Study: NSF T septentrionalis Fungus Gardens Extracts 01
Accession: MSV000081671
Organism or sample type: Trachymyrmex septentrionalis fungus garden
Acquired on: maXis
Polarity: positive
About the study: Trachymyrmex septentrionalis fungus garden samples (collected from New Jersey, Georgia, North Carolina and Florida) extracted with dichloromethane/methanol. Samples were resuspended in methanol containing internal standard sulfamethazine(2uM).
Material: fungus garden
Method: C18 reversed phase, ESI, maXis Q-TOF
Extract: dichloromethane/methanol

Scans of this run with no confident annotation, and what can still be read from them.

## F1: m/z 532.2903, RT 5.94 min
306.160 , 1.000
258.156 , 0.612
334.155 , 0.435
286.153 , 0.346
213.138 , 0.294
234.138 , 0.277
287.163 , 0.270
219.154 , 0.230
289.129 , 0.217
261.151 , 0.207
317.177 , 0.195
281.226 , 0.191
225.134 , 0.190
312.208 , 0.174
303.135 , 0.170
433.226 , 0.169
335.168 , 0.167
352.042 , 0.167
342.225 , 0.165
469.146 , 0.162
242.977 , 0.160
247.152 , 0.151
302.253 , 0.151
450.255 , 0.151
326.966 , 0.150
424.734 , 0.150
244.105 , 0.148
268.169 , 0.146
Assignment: Tentative composition C30H38N5O4+. Likely class: Carboxylic acids and derivatives.
Possible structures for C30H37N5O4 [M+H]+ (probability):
- CCC(C)(C(=O)NC1CCCC1)N(C(=O)CNC(=O)c1ccccc1)c1c(C)n(C)n(-c2ccccc2)c1=O (0.10)
- not listed (0.90)

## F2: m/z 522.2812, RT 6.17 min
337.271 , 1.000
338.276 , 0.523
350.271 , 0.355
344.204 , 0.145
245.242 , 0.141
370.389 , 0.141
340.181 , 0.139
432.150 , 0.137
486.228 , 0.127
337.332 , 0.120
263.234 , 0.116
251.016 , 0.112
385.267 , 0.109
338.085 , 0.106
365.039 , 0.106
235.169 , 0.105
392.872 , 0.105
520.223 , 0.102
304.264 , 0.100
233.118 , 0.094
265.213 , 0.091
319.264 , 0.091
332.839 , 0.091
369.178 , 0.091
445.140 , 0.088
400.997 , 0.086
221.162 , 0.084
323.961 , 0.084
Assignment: Ion formula C24H45NO9P+; adduct and structure open. A better scan would help confirm this.

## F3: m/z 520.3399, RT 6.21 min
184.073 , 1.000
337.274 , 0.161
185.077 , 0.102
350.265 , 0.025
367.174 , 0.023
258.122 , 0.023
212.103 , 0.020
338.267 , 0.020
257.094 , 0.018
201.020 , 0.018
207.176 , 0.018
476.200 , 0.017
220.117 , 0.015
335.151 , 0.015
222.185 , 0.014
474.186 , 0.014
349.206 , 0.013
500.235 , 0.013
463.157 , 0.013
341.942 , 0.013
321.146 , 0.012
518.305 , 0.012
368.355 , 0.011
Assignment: Fragments: 337.274 C21H37O3+, 184.073 C5H15NO4P+. Probably LPC 18:2, C26H50NO7P, as [M+H]+.

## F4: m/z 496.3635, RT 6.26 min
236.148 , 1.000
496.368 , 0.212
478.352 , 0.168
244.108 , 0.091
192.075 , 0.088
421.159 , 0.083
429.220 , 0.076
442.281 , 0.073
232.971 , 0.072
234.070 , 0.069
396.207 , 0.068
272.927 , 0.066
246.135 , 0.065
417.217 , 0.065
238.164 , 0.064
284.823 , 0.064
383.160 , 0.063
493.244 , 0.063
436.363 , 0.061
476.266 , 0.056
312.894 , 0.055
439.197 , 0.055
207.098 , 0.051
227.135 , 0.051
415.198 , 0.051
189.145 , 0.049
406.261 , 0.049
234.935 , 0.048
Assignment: Assigned ions: 478.352 C28H48NO5+, 238.164 C10H24NO5+. Tentative composition C28H50NO6+.

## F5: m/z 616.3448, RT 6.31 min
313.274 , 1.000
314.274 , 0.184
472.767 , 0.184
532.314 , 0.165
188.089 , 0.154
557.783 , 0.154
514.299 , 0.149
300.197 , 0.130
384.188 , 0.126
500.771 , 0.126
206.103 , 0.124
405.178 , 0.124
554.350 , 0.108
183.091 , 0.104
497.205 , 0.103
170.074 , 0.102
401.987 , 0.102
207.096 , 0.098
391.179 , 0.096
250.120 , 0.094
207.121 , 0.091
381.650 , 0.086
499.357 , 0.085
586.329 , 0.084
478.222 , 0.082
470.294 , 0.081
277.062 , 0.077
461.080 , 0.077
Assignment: Assigned ions: 514.299 C26H44NO9+, 313.274 C19H37O3+, 300.197 C19H26NO2+, 277.062 C14H14O4P+, 250.120 C10H21NO4P+. Tentative composition C27H55NO12P+.

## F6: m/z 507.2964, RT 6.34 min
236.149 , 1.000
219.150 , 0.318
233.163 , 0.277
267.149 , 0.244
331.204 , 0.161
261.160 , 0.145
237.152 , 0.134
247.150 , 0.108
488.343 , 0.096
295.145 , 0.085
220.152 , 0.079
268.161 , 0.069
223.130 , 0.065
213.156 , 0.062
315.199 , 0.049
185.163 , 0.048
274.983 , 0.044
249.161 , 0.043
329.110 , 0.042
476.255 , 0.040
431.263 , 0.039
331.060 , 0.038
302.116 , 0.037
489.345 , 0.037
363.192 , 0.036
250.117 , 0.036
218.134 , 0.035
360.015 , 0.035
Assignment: Peaks explained: 476.255 C28H34N3O4+, 331.204 C24H27O+, 295.145 C18H19N2O2+, 267.149 C17H19N2O+, 261.160 C15H21N2O2+, 219.150 C13H19N2O+. Tentative composition C29H39N4O4+.
Possible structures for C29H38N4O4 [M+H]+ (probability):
- Mucronine A, CCC(C)C1NC(=O)C(N(C)C)Cc2cc(ccc2OC)C=CNC(=O)C(Cc2ccccc2)NC1=O (0.17)
- not listed (0.83)

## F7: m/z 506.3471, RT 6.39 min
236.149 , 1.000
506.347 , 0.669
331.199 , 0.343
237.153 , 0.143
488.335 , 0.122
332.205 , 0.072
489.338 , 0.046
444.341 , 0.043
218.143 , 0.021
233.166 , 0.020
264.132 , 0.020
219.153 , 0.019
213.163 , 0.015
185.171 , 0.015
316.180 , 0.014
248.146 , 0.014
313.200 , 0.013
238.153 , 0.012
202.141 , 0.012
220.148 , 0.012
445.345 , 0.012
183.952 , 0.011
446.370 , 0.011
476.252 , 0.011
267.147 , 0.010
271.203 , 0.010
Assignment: Fragments: 488.335 C29H46NO5+, 332.205 C16H30NO6+, 236.149 C10H22NO5+. Probably LDGTS 19:5, C29H47NO6, as [M+H]+.

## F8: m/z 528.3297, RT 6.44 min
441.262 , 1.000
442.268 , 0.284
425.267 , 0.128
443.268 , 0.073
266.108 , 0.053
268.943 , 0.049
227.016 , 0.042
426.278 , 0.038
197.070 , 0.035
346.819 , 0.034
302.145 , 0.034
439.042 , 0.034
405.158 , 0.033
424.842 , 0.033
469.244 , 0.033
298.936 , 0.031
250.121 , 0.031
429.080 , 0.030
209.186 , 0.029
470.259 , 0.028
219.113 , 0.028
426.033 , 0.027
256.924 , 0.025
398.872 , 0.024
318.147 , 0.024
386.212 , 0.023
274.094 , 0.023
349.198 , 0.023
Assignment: Tentative composition C24H51NO9P+. This ion alone may not settle the call.

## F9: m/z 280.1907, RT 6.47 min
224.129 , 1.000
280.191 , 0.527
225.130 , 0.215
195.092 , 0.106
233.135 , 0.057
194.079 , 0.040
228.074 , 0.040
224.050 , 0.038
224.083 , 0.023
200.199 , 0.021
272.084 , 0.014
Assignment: Ion C16H26NO3+, likely [M+H]+ of C16H25NO3; structure open. A better scan would help confirm this.

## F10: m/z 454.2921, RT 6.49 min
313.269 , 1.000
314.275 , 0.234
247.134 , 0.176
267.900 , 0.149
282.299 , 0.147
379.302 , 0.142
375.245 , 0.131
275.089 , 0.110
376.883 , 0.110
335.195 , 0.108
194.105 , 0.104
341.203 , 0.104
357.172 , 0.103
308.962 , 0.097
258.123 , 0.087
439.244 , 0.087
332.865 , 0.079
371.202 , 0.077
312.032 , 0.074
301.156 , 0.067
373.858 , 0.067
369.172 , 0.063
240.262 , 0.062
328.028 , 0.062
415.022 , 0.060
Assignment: Tentative composition C21H45NO7P+.

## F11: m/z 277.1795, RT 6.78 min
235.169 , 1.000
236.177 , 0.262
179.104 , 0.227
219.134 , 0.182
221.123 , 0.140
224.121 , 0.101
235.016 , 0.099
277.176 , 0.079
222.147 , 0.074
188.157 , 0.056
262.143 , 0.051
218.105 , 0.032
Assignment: Ion C17H25O3+, likely [M+H]+ of C17H24O3; structure open. A better scan would help confirm this.
Possible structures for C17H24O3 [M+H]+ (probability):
- (2,6-ditert-butyl-4-formylphenyl) acetate, CC(=O)Oc1c(C(C)(C)C)cc(C=O)cc1C(C)(C)C (0.08)
- CC(=O)Oc1c(C)cc2c(c1O)C(C)CCC2C(C)C (0.03)
- (2,4-ditert-butyl-6-formylphenyl) acetate, CC(=O)Oc1c(C=O)cc(C(C)(C)C)cc1C(C)(C)C (0.03)
- not listed (0.86)

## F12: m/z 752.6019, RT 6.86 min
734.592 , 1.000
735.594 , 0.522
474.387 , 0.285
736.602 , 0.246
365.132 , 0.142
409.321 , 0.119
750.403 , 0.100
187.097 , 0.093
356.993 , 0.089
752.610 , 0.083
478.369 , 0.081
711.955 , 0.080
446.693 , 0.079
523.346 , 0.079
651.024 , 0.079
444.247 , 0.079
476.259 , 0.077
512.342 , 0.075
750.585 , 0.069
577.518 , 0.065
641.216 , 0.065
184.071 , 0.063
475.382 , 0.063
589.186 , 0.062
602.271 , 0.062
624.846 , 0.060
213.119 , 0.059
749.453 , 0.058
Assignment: Main product ions: 734.592 C44H80NO7+, 577.518 C37H69O4+. Tentative composition C44H82NO8+.

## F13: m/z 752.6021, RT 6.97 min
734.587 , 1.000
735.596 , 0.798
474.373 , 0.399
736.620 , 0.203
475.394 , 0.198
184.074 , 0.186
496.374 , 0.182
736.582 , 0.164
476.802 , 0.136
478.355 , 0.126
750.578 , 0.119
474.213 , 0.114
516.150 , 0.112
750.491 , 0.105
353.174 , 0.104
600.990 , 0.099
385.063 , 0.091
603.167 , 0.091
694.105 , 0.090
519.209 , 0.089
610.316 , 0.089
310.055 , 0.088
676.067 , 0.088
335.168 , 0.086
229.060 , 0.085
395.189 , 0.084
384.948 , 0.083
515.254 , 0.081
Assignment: Assigned ions: 353.174 C22H25O4+, 335.168 C15H27O8+. Tentative composition C44H82NO8+.

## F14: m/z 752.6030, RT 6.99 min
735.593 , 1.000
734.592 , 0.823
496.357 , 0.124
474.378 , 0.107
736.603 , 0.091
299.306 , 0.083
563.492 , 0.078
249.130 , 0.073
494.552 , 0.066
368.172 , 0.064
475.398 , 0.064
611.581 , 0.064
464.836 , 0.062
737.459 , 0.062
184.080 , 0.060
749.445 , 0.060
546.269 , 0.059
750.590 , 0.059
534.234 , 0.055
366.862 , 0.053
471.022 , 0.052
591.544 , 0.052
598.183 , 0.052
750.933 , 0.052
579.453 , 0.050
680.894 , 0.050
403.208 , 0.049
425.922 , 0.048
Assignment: Fragment formulas: 734.592 C44H80NO7+, 475.398 C27H55O6+, 474.378 C26H52NO6+, 368.172 C18H26NO7+. Tentative composition C44H82NO8+. Some main peaks are unassigned, so the spectrum may be mixed.

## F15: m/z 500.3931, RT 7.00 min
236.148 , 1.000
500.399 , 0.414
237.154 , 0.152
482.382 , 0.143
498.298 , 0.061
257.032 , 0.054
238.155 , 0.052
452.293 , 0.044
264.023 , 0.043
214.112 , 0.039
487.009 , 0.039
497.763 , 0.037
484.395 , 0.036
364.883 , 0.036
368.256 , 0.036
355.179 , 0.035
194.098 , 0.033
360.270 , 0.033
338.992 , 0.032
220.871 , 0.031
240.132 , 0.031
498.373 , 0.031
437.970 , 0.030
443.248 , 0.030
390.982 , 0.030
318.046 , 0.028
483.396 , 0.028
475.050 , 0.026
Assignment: Main product ions: 482.382 C28H52NO5+, 236.148 C10H22NO5+. Ion C28H54NO6+, likely [M+H]+ of C28H53NO6; structure open.

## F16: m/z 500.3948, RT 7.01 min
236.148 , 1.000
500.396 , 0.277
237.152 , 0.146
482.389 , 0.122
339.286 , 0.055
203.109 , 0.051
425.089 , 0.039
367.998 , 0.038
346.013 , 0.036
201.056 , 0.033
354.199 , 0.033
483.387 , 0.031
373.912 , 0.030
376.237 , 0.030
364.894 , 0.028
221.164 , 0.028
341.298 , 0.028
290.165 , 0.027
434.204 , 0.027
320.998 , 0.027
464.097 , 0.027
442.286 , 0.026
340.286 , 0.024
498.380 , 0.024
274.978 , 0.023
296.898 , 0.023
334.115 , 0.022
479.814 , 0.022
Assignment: Tentative composition C28H54NO6+.

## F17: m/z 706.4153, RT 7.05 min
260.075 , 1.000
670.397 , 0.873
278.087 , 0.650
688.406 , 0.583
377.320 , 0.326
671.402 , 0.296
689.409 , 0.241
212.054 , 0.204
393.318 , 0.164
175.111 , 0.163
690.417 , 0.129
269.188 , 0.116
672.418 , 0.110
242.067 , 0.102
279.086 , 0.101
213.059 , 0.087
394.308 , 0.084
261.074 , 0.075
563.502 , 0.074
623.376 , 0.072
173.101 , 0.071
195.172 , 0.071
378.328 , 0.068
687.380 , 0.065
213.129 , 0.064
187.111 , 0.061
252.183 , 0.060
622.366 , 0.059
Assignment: Main product ions: 688.406 C38H58NO10+, 670.397 C38H56NO9+, 278.087 C10H16NO8+, 260.075 C10H14NO7+. Tentative composition C38H60NO11+.

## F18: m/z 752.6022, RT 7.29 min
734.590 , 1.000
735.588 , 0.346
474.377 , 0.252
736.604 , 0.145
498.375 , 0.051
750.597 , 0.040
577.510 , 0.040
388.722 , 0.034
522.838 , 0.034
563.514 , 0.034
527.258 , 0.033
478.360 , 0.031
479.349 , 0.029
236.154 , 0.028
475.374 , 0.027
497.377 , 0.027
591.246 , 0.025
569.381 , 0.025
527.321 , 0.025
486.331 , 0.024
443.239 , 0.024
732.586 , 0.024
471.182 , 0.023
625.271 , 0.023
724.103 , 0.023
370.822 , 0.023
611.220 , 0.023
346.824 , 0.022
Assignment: Tentative composition C44H82NO8+. The call may need more than this one scan.

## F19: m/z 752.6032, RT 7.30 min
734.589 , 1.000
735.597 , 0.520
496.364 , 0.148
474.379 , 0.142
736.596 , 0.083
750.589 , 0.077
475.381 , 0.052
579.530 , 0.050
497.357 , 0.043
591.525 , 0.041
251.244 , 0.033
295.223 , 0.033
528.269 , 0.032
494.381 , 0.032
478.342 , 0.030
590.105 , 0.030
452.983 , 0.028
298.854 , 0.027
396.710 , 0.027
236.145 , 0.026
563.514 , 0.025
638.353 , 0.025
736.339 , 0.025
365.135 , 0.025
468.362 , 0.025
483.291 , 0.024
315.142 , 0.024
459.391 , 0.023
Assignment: Tentative composition C44H82NO8+. The call may need more than this one scan.
